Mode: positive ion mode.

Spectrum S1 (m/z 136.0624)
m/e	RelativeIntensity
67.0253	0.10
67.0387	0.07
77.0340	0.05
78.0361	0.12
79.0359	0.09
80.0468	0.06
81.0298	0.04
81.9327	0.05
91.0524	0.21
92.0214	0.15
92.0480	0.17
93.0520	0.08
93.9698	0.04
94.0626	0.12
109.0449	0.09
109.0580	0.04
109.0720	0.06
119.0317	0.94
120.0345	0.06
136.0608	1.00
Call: Tentative composition C5H6N5+. Some main peaks are unassigned, so the spectrum may be mixed. tR 1.1 min.

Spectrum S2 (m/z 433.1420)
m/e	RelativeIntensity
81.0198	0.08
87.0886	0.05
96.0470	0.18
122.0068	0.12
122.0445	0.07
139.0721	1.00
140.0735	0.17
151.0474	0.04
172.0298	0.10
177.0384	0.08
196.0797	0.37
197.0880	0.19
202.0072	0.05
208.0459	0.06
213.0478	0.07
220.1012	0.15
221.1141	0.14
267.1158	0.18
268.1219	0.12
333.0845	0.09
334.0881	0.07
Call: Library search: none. Ranked ion formulas (unconfirmed): C21H25N2O6S+, score 0.11. tR 1.1 min.

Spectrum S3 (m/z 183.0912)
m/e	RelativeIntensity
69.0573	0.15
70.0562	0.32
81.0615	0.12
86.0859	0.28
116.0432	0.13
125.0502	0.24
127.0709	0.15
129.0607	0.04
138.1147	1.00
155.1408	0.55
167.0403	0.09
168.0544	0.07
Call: Composition C12H11N2+; not identified further. A better scan would help confirm this. tR 1.1 min.

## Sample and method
Sample origin: Antarctic bacteria
MS platform: Agilent QTOF
Treatment: sodium nitroprusside (SNP)
Medium: IMA
Study: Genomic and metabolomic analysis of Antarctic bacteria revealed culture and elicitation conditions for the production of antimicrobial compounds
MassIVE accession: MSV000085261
